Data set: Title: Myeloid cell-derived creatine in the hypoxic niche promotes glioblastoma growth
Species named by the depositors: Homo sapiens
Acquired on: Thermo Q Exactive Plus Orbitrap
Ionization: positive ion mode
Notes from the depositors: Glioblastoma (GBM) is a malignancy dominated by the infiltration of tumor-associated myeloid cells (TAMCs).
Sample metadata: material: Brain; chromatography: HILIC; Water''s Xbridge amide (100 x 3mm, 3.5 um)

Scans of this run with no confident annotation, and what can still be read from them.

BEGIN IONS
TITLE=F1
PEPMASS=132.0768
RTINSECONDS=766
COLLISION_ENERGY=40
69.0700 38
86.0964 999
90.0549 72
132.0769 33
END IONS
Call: The ion is C4H10N3O2+. Much of the strong signal is not assigned to this ion. The spectrum may be mixed.

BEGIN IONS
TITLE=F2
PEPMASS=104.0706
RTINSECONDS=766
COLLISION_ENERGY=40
56.0496 29
58.0653 134 C3H8N+
59.0731 36
60.0810 999 C3H10N+
61.0108 39
69.0335 181 C4H5O+
86.0600 195 C4H8NO+
87.0440 697 C4H7O2+
104.0707 44 C4H10NO2+ precursor
END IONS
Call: Likely formula C4H9NO2 ([M+H]+, ion C4H10NO2+). Estimated probability 0.88. The spectrum may be mixed.
Candidates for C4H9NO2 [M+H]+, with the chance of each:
- gamma-Aminobutyric acid, NCCCC(=O)O (31%)
- 3-Aminobutanoic acid, CC(N)CC(=O)O (4%)
- not listed (65%)

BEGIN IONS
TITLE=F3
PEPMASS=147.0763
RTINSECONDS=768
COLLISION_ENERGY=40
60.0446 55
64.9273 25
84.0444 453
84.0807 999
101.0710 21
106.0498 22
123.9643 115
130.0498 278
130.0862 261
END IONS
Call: The ion is C5H11N2O3+. The spectrum may be mixed.

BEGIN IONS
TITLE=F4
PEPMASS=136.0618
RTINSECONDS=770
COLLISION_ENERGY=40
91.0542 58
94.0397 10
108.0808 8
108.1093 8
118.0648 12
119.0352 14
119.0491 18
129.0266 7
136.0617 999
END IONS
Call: The ion is C5H6N5+. May be an in-source fragment.

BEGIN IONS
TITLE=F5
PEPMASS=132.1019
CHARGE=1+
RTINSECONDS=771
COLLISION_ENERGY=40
69.0698 41 C5H9+
86.0964 999 C5H12N+
90.0550 51 C3H8NO2+
132.1016 21 C6H14NO2+ precursor
END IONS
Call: [M+H]+ of C6H13NO2; a weak lead is Leucine, CC(C)CC(N)C(=O)O or something close to it. Likely class: Carboxylic acids and derivatives. Estimated probability 0.55.
Candidates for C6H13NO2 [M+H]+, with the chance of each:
- Leucine, CC(C)CC(N)C(=O)O (39%)
- Isoleucine, CCC(C)C(N)C(=O)O (10%)
- not listed (51%)

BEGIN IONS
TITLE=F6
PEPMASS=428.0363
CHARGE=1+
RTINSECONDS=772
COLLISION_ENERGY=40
97.0284 50 C5H5O2+
136.0617 999 C5H6N5+
END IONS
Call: [M+H]+ of C10H15N5O10P2; probably Adenosine 5'-diphosphate, Nc1ncnc2c1ncn2C1OC(COP(=O)(O)OP(=O)(O)O)C(O)C1O or a near isomer. Likely class: Purine nucleotides. Estimated probability 0.81.
Candidates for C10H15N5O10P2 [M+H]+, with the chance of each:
- Adenosine 5'-diphosphate, Nc1ncnc2c1ncn2C1OC(COP(=O)(O)OP(=O)(O)O)C(O)C1O (46%)
- Adenosine 3',5'-diphosphate, Nc1ncnc2c1ncn2C1OC(COP(=O)(O)O)C(OP(=O)(O)O)C1O (6%)
- not listed (48%)

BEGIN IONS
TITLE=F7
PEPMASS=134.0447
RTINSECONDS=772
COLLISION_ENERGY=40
56.0492 30
70.0288 41 C3H4NO+
70.0652 193
72.0443 61 C3H6NO+
72.0808 39
74.0236 999 C2H4NO2+
74.0599 105
86.0599 69
86.0962 409
87.0997 90
88.0393 759 C3H6NO2+
88.0756 577
88.1030 113
98.0597 83
98.0963 57
99.1215 31
106.0635 28
116.0337 73 C4H6NO3+
116.0705 238
END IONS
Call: Likely Aspartic acid, NC(CC(=O)O)C(=O)O (C4H7NO4, [M+H]+). Likely class: Carboxylic acids and derivatives. Estimated probability 0.73. The spectrum may be mixed.
Candidates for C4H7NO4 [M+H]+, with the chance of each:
- Aspartic acid, NC(CC(=O)O)C(=O)O (73%)
- not listed (27%)

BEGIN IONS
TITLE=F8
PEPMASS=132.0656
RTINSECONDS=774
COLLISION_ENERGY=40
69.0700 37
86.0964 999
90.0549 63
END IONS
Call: Best ion formula, uncertain: C5H10NO3+. This spectrum alone may not be enough to confirm it. Much of the strong signal is not assigned to this ion. The spectrum may be mixed.

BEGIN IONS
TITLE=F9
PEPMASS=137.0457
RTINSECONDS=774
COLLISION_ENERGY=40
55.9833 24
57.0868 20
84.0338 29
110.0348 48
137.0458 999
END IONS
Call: Likely formula C5H4N4O ([M+H]+, ion C5H5N4O+). The spectrum may be mixed.

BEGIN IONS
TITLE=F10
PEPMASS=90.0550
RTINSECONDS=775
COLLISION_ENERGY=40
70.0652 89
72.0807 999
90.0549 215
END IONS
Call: The ion is C3H8NO2+. May be an in-source fragment. Much of the strong signal is not assigned to this ion.

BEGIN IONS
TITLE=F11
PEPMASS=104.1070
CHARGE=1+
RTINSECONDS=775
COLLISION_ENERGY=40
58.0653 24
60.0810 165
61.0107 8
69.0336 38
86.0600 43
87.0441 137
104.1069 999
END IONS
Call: [M]+ of C5H14NO; probably Choline, C[N+](C)(C)CCO or a near isomer.

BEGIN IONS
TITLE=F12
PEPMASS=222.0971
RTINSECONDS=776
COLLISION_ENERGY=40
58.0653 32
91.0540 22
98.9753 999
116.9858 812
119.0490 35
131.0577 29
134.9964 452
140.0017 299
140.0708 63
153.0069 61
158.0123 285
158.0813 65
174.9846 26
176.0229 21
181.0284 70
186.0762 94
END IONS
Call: Fragments with one fitting formula: 158.0813 C7H12NO3+. No formula scored well. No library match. The spectrum may be mixed.

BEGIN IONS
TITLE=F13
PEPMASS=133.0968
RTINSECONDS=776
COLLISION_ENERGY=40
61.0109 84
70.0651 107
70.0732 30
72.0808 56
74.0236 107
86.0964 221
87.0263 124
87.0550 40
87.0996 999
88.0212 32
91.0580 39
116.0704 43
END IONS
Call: The ion is C5H13N2O2+. Much of the strong signal is not assigned to this ion. The spectrum may be mixed.

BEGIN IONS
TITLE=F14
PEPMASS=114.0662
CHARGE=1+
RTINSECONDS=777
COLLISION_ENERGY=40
69.0699 12
86.0713 150 C3H8N3+
98.0809 10
114.0662 999 C4H8N3O+ precursor
END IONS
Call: Likely formula C4H7N3O ([M+H]+, ion C4H8N3O+). Estimated probability 0.78.
Candidates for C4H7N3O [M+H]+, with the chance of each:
- Creatinine, CN1CC(=O)NC1=N (11%)
- not listed (89%)

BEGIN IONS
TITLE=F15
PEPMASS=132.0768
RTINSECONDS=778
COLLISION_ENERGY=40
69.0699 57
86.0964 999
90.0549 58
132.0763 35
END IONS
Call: The ion is C4H10N3O2+. Much of the strong signal is not assigned to this ion. The spectrum may be mixed.

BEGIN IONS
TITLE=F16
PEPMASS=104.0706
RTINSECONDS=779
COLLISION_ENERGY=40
58.0654 140 C3H8N+
59.0732 32
60.0810 999 C3H10N+
61.0108 35
69.0336 225 C4H5O+
86.0600 203 C4H8NO+
87.0441 898 C4H7O2+
104.0709 67 C4H10NO2+ precursor
END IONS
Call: Likely formula C4H9NO2 ([M+H]+, ion C4H10NO2+). Estimated probability 0.88. The spectrum may be mixed.
Candidates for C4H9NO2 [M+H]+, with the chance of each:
- gamma-Aminobutyric acid, NCCCC(=O)O (31%)
- 3-Aminobutanoic acid, CC(N)CC(=O)O (4%)
- not listed (65%)

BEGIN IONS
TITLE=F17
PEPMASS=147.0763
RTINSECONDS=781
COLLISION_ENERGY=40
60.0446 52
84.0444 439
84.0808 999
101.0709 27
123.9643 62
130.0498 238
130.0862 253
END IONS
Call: The ion is C5H11N2O3+. The spectrum may be mixed.

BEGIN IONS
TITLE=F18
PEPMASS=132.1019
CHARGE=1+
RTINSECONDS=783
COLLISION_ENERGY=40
69.0698 44 C5H9+
86.0964 999 C5H12N+
90.0549 50 C3H8NO2+
END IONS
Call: [M+H]+ of C6H13NO2; a weak lead is Leucine, CC(C)CC(N)C(=O)O or something close to it. Likely class: Carboxylic acids and derivatives. Estimated probability 0.55.
Candidates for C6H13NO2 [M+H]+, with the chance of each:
- Leucine, CC(C)CC(N)C(=O)O (39%)
- Isoleucine, CCC(C)C(N)C(=O)O (10%)
- not listed (51%)

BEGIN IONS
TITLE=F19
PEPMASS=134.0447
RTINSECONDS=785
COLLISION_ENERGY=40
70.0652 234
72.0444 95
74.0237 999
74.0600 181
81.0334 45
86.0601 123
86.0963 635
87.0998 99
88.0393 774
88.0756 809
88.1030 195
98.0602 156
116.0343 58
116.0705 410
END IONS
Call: Likely Aspartic acid, NC(CC(=O)O)C(=O)O (C4H7NO4, [M+H]+). The spectrum may be mixed.
